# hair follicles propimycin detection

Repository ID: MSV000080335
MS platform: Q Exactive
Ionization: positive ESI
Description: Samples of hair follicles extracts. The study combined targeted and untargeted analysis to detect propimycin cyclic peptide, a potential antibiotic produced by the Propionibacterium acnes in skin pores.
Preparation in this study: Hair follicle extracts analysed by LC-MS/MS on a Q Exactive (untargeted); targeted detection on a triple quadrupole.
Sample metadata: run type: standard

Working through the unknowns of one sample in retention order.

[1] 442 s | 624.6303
vs (above 60% of base peak) | 311.294 [C20H39O2+]; 340.358 [C22H46NO+]; 624.630 [precursor]
m (5-25%) | 88.077 [C4H10NO+]; 90.978; 102.092 [C5H12NO+]; 200.954; 216.926; 283.267; 312.303; 341.361
w (below 5%) | 77.039; 83.086; 90.915; 158.966; 204.217; 226.955; 237.040; 358.373; 402.718
Interpretation: Tentatively 2-[2-hydroxyethyl(octadecyl)amino]ethyl octadecanoate, CCCCCCCCCCCCCCCCCCN(CCO)CCOC(=O)CCCCCCCCCCCCCCCCC or a related isomer (C40H81NO3, [M+H]+). Likely class: Fatty Acyls. (p = 0.69).
Structure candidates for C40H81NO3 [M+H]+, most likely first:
- 2-[2-hydroxyethyl(octadecyl)amino]ethyl octadecanoate, CCCCCCCCCCCCCCCCCCN(CCO)CCOC(=O)CCCCCCCCCCCCCCCCC, p=0.69
- other, p=0.31

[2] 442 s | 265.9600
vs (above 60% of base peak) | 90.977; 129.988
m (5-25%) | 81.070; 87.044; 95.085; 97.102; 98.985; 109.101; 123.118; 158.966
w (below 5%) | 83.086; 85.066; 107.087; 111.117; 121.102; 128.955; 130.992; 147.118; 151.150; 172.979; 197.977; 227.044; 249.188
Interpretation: Reads as inorganic or metal-containing ion. (p = 0.80)

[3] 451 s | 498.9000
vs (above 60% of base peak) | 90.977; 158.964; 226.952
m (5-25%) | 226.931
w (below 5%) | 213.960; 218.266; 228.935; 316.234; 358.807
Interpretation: Reads as salt cluster ion (C7H3O10F6Na6+). (p = 0.96)

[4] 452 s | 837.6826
vs (above 60% of base peak) | 86.097; 654.617; 778.608
s (25-60%) | 146.982; 655.620; 779.611; 837.685
m (5-25%) | 81.070; 158.966; 184.076; 226.952; 362.932; 656.637; 780.631
w (below 5%) | 83.086; 87.100; 90.977; 95.086; 97.102; 103.030; 121.102; 122.105; 161.010; 201.149; 372.403; 392.394; 430.918
Interpretation: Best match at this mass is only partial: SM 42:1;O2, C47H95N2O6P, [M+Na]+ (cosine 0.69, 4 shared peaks). Precursor loses C3H9N to 778.608. Fragments with one fitting formula: 86.097 C5H12N+, 81.070 C6H9+.

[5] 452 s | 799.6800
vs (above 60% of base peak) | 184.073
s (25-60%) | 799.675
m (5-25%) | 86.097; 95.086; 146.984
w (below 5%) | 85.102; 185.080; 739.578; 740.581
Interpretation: Fragments with one fitting formula: 95.086 C7H11+, 86.097 C5H12N+.

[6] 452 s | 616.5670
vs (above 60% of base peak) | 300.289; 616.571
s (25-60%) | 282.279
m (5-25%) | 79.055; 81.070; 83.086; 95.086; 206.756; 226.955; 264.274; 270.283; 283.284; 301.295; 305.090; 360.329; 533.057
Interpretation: Formula candidates: C40H74NO3+, score 0.74. Under C40H74NO3+: fragment formulas: 360.329 C24H42NO+, 300.289 C18H38NO2+, 282.279 C18H36NO+, 95.086 C7H11+, 83.086 C6H11+, 81.070 C6H9+, 79.055 C6H7+.

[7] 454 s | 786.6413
vs (above 60% of base peak) | 184.073 [C5H15NO4P+]
s (25-60%) | 603.536 [C39H71O4+]
m (5-25%) | 81.071 [C6H9+]; 85.102 [C6H13+]; 86.097 [C5H12N+]; 95.087 [C7H11+]; 97.102 [C7H13+]; 109.102 [C8H13+]; 645.620 [C43H81O3+]; 646.635
w (below 5%) | 83.086 [C6H11+]; 89.061; 93.071; 111.118; 123.118; 125.001; 127.112; 174.954; 226.954; 339.295; 348.710; 360.766; 447.357; 647.642; 762.940
Interpretation: Best ion formula, uncertain: C45H89NO7P+. Likely class: Glycerophospholipids. (p = 0.75)

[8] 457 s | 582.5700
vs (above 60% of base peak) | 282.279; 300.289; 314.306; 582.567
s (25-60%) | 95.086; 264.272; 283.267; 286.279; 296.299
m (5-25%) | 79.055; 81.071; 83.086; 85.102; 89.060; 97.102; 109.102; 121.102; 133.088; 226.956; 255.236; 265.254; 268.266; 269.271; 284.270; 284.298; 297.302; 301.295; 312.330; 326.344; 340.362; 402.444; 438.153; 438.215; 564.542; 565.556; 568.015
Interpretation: Fragments with one fitting formula: 121.102 C9H13+, 109.102 C8H13+, 97.102 C7H13+, 95.086 C7H11+, 89.060 C4H9O2+, 85.102 C6H13+, 83.086 C6H11+, 81.071 C6H9+, 79.055 C6H7+.

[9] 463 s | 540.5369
vs (above 60% of base peak) | 300.289 [C18H38NO2+]; 540.536 [precursor]
s (25-60%) | 200.952; 272.263; 282.279 [C18H36NO+]; 284.294 [C18H38NO+]
m (5-25%) | 81.071 [C6H9+]; 83.086 [C6H11+]; 95.086 [C7H11+]; 110.072; 254.248 [C16H32NO+]; 256.263 [C16H34NO+]; 268.269; 270.282; 283.289; 285.302; 286.278; 298.315; 301.295; 311.294 [C20H39O2+]; 312.326 [C20H42NO+]; 336.931
w (below 5%) | 85.102 [C6H13+]; 97.102 [C7H13+]; 109.102 [C8H13+]; 252.271; 255.252; 257.271; 266.286 [C18H36N+]; 273.266; 287.282; 294.318 [C20H40N+]; 313.332; 447.353; 522.535; 523.534
Interpretation: Best ion formula, uncertain: C34H70NO3+. A better scan would help confirm this. (p = 0.55)

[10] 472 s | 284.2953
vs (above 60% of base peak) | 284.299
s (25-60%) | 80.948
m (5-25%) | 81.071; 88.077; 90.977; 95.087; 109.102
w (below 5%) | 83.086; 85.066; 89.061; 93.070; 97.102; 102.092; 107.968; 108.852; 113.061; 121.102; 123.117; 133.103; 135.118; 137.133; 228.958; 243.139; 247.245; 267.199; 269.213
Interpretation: Fragments with one fitting formula: 102.092 C5H12NO+, 97.102 C7H13+, 88.077 C4H10NO+, 85.066 C5H9O+, 83.086 C6H11+, 81.071 C6H9+.

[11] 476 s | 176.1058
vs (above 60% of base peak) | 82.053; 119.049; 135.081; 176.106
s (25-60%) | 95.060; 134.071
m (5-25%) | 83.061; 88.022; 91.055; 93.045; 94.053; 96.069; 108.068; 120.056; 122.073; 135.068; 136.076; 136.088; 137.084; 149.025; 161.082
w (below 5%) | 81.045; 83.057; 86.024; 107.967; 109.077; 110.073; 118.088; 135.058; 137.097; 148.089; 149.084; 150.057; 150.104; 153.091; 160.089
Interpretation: Fragments with one fitting formula: 118.088 C5H12NO2+, 109.077 C6H9N2+, 83.061 C4H7N2+.

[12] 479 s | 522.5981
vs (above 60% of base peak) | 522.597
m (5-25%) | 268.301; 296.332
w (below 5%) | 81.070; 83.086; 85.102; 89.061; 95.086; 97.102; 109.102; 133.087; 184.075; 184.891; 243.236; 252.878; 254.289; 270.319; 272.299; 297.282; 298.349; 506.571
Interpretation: Best ion formula, uncertain: C36H76N+. A better scan would help confirm this.

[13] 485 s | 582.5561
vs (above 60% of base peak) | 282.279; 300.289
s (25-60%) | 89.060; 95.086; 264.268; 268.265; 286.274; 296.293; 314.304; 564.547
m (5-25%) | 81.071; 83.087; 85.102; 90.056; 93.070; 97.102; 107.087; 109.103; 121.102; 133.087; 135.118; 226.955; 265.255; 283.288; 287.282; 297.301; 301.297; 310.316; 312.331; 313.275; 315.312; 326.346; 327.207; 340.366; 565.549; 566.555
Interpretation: Formula candidates: C35H72N3O3+, score 0.10. Precursor loses H2O to 564.547. Fragments with one fitting formula: 135.118 C10H15+, 121.102 C9H13+, 109.103 C8H13+, 107.087 C8H11+, 97.102 C7H13+, 95.086 C7H11+, 93.070 C7H9+, 90.056 C3H8NO2+, 89.060 C4H9O2+, 85.102 C6H13+, 83.087 C6H11+, 81.071 C6H9+.

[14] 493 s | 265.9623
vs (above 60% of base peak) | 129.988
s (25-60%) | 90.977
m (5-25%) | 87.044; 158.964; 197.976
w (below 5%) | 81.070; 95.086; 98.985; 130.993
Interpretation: Reads as inorganic or metal-containing ion. (p = 0.80)

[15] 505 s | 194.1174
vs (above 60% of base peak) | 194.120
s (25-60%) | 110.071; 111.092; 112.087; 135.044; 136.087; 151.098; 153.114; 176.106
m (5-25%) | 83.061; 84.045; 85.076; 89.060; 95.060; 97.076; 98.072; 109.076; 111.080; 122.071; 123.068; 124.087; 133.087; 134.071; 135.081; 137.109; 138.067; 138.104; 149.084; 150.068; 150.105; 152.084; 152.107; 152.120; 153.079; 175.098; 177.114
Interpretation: Precursor loses H2O to 176.106, C2H2O to 152.107, C3H9N to 135.044. Fragments with one fitting formula: 89.060 C4H9O2+, 85.076 C4H9N2+, 84.045 C4H6NO+.
